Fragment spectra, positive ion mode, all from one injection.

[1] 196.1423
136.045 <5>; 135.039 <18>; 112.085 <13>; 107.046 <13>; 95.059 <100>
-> Formula candidates: C10H18N3O+ 0.22. Observed at 0.7 min.

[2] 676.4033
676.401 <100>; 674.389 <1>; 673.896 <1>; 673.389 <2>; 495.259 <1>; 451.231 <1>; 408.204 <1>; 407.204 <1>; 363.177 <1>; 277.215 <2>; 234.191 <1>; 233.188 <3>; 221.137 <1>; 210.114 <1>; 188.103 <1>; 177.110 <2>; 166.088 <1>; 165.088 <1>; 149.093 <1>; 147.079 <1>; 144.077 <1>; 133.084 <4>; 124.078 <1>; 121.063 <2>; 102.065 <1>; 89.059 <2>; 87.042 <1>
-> Formula candidates: C37H58NO10+ 0.20. Low-mass fragments fit 89.059 C4H9O2+, 87.042 C4H7O2+. Possible markers: 89.059 (polyethylene glycol unit). Observed at 6.5 min.

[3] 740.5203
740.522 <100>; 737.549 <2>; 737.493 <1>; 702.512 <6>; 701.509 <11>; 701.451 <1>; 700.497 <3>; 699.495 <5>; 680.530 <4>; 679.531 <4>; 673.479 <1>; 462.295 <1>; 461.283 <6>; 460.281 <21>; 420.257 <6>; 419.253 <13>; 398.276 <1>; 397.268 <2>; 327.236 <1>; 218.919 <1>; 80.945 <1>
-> Formula candidates: C41H75NO8P+ 0.19. Observed at 10.5 min.

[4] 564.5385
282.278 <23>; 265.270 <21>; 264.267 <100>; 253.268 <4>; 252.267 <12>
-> Tentatively the lipid Cer 36:2;O2 (C36H69NO3, [M+H]+). A better scan would help confirm this. Observed at 10.6 min.
Peak assignments: 282.278 C18H36NO+ | 264.267 C18H34N+ | 252.267 C17H34N+

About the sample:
Source: Homo sapiens
MS platform: maXis
Preparation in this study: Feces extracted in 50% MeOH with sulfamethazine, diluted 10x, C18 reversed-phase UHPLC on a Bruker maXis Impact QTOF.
Sample: method: C18 RP-UHPLC, Bruker maXis Impact; treatment: no buffer; material: feces; extract: 50% methanol; clinical group: HIV infection with opioid and methamphetamine addiction
Dataset: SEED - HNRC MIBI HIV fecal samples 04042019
Keywords: CMI, SEED, HIV, fecal, Human
MassIVE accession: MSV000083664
